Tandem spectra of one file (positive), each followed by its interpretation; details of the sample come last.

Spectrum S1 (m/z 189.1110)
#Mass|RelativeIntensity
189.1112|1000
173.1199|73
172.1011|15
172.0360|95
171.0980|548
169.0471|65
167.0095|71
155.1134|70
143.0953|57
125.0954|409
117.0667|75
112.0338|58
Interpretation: Mass differences fit CH2O2 + H2O to 125.0954. Ion formula C9H17O4+; adduct and structure open. This scan alone may not settle the call. tR 188 s.

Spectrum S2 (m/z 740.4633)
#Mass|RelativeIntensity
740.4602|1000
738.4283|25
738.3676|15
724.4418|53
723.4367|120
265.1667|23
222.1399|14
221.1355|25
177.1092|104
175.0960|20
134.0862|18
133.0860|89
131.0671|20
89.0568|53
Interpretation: Mass differences fit NH3 to 723.4367. Best ion formula, uncertain: C32H70NO17+. This scan alone may not settle the call. tR 188 s.

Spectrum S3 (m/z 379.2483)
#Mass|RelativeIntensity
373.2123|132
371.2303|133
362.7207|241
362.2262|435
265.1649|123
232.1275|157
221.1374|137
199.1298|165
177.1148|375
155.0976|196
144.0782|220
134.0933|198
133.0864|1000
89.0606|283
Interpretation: Low-mass fragments fit 89.0606 C4H9O2+. Possible markers: 89.0606 (polyethylene glycol unit). tR 189 s.

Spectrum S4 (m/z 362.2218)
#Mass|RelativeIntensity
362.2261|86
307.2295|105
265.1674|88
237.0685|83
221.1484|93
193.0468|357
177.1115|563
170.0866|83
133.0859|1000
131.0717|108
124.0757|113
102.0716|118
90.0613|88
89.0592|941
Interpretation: Low-mass fragments fit 89.0592 C4H9O2+. Possible markers: 89.0592 (polyethylene glycol unit). tR 189 s.

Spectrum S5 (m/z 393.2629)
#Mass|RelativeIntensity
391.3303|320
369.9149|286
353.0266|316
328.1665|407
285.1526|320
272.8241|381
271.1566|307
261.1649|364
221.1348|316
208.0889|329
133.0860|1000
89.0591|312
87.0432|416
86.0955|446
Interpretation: Low-mass fragments fit 89.0591 C4H9O2+, 87.0432 C4H7O2+, 86.0955 C5H12N+. Possible markers: 89.0591 (polyethylene glycol unit), 86.0955 (leucine or isoleucine immonium). tR 190 s.

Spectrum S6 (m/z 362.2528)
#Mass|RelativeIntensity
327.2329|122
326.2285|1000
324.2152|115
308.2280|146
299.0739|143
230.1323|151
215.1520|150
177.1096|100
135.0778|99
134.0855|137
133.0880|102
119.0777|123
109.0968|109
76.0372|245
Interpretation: Likely formula C18H35NO6 ([M+H]+, ion C18H36NO6+). Class: Carboxylic acids and derivatives. This scan alone may not settle the call. tR 191 s.
Possible structures for C18H35NO6 [M+H]+ (probability): O=C(O)CNC(=O)CCCCCCCC(O)C(O)CCCCCCO (in silico) 17%; something else 83%

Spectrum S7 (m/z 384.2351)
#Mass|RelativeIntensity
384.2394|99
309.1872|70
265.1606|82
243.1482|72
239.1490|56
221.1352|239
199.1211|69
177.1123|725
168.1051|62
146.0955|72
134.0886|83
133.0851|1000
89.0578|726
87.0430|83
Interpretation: Likely formula C18H35NO6 ([M+Na]+, ion C18H35NNaO6+). Class: Carboxylic acids and derivatives. This ion alone may not settle the call. tR 192 s.

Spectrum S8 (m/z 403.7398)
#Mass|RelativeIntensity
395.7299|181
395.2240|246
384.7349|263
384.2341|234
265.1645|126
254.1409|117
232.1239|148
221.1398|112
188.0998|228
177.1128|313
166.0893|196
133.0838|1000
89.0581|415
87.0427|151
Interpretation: Low-mass fragments fit 89.0581 C4H9O2+, 87.0427 C4H7O2+. Possible markers: 89.0581 (polyethylene glycol unit). tR 192 s.

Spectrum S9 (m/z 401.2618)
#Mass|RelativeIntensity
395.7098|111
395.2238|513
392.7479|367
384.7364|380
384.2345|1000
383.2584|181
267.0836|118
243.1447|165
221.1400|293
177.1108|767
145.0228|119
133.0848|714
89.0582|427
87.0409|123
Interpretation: Mass differences fit NH3 to 384.2345. Ranked ion formulas (unconfirmed): C20H37N2O6+ 0.55. Assuming C20H37N2O6+: fragments: 384.2345 C20H34NO6+, 177.1108 C8H17O4+. tR 192 s.

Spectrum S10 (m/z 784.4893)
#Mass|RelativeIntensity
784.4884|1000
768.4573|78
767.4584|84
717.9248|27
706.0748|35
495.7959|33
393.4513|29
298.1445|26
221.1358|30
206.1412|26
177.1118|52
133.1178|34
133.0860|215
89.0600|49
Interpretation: Mass differences fit NH3 to 767.4584. Best ion formula, uncertain: C34H74NO18+. tR 193 s.

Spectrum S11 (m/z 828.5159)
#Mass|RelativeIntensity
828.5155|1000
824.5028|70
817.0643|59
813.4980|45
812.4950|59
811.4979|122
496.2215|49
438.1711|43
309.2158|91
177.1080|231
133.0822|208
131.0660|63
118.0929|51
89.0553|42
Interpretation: Best ion formula, uncertain: C36H78NO19+. This scan alone may not settle the call. tR 196 s.

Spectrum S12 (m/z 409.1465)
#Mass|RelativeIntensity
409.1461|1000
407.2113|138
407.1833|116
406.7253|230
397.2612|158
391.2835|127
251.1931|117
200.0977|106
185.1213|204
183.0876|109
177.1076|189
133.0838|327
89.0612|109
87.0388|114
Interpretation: Ion formula C18H26NaO9+; adduct and structure open. This ion alone may not settle the call. Much of the strong signal is not assigned to this ion. tR 196 s.

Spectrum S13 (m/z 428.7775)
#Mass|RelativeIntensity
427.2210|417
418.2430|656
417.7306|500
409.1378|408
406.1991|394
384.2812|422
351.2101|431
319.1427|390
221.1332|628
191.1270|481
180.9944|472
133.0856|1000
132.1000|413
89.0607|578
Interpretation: Low-mass fragments fit 89.0607 C4H9O2+. Possible markers: 89.0607 (polyethylene glycol unit). tR 196 s.

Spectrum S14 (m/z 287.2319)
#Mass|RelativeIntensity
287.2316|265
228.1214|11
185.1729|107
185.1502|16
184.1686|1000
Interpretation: [M+H]+ of C15H30N2O3, probably carboxymethyl-dimethyl-[3-(octanoylamino)propyl]azanium, CCCCCCCC(=O)NCCC[N+](C)(C)CC(=O)[O-]. tR 196 s.
Possible structures for C15H30N2O3 [M+H]+ (probability): carboxymethyl-dimethyl-[3-(octanoylamino)propyl]azanium, CCCCCCCC(=O)NCCC[N+](C)(C)CC(=O)[O-] 81%; something else 19%

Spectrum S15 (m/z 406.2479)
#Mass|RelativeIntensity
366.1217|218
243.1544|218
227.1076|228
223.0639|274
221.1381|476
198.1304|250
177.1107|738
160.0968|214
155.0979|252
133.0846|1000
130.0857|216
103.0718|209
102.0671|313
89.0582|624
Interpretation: Low-mass fragments fit 89.0582 C4H9O2+. Possible markers: 89.0582 (polyethylene glycol unit). tR 197 s.

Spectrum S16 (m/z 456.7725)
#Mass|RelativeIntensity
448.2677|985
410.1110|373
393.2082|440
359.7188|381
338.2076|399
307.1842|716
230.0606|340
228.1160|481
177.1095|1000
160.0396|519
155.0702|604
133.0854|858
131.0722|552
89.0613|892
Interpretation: Low-mass fragments fit 89.0613 C4H9O2+. Possible markers: 89.0613 (polyethylene glycol unit). tR 197 s.

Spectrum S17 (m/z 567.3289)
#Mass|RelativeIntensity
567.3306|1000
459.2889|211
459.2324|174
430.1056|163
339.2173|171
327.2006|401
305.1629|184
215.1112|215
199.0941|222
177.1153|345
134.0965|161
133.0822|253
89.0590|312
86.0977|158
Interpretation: Low-mass fragments fit 89.0590 C4H9O2+, 86.0977 C5H12N+. Possible markers: 89.0590 (polyethylene glycol unit), 86.0977 (leucine or isoleucine immonium). tR 198 s.

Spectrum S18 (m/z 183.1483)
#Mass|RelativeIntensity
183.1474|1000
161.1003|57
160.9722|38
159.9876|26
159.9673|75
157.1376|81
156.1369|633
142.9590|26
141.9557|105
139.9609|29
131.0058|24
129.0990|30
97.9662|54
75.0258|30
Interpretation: Mass differences fit HCN to 156.1369. Likely formula C10H18N2O ([M+H]+, ion C10H19N2O+). This scan alone may not settle the call. tR 199 s.

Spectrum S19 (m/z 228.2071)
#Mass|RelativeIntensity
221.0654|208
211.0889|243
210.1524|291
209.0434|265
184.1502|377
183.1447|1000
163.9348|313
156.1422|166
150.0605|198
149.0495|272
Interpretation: Best ion formula, uncertain: C12H26N3O+. The call may need more than this one scan. Much of the strong signal is not assigned to this ion. tR 199 s.

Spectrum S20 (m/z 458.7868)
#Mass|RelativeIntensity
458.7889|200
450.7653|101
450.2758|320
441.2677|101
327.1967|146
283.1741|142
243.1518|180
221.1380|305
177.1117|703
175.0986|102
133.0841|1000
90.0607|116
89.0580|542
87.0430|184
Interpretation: Low-mass fragments fit 89.0580 C4H9O2+, 87.0430 C4H7O2+. Possible markers: 89.0580 (polyethylene glycol unit). tR 201 s.

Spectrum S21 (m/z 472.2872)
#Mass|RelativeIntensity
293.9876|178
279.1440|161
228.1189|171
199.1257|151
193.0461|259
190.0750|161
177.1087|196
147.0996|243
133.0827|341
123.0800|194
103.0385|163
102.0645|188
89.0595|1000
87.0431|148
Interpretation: Low-mass fragments fit 103.0385 C4H7O3+, 89.0595 C4H9O2+, 87.0431 C4H7O2+. Possible markers: 89.0595 (polyethylene glycol unit). tR 205 s.

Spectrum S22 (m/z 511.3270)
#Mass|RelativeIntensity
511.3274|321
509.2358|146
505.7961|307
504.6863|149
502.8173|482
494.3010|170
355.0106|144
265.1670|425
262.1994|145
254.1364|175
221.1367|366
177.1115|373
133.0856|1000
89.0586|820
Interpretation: Mass differences fit NH3 to 494.3010. Low-mass fragments fit 89.0586 C4H9O2+. Possible markers: 89.0586 (polyethylene glycol unit). tR 206 s.

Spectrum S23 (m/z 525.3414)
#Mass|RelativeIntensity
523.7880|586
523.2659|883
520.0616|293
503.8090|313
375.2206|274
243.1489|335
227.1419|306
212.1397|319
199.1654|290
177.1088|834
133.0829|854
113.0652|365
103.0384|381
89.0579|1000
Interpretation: Low-mass fragments fit 103.0384 C4H7O3+, 89.0579 C4H9O2+. Possible markers: 89.0579 (polyethylene glycol unit). tR 207 s.

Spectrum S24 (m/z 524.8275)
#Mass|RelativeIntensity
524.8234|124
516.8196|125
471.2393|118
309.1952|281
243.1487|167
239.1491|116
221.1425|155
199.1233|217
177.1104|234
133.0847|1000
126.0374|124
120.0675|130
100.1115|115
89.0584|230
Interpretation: Low-mass fragments fit 100.1115 C6H14N+, 89.0584 C4H9O2+. Possible markers: 89.0584 (polyethylene glycol unit). tR 208 s.

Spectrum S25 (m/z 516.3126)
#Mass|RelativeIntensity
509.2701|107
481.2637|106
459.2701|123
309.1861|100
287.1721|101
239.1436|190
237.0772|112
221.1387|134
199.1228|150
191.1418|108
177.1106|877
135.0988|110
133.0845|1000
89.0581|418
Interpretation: Low-mass fragments fit 89.0581 C4H9O2+. Possible markers: 89.0581 (polyethylene glycol unit). tR 209 s.

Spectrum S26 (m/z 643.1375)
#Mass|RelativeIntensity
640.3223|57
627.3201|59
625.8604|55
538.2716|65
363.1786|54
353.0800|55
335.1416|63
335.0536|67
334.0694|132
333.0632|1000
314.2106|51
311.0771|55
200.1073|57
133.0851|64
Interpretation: Best ion formula, uncertain: C24H28N8NaO8S2+. This scan alone may not settle the call. tR 209 s.

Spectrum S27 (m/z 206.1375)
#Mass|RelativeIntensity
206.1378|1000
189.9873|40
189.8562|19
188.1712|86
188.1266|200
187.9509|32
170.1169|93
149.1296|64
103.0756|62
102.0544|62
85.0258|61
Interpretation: Mass differences fit H2O to 188.1266, 2 H2O to 170.1169. Tentatively Dexpanthenol, CC(C)(CO)C(O)C(=O)NCCCO (C9H19NO4, [M+H]+). tR 211 s.
Possible structures for C9H19NO4 [M+H]+ (probability): Dexpanthenol, CC(C)(CO)C(O)C(=O)NCCCO 61%; 2-propylazepane-3,4,5,6-tetrol, CCCC1NCC(O)C(O)C(O)C1O 4%; something else 35%

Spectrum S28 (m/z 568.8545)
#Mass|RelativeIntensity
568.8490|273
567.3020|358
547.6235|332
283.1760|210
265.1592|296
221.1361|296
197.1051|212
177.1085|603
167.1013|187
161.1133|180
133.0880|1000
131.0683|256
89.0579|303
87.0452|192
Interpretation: Low-mass fragments fit 89.0579 C4H9O2+, 87.0452 C4H7O2+. Possible markers: 89.0579 (polyethylene glycol unit). tR 213 s.

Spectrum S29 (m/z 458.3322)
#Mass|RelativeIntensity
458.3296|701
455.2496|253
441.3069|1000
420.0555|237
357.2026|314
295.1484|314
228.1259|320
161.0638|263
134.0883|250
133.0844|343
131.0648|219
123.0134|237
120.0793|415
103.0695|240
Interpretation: Mass differences fit NH3 to 441.3069. tR 214 s.

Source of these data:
Species: Homo sapiens
Mass spectrometer: maXis
Preparation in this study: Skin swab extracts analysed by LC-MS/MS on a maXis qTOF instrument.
Material: skin swab extract
Title: skin swabs
Tags: skin swabs, lesions
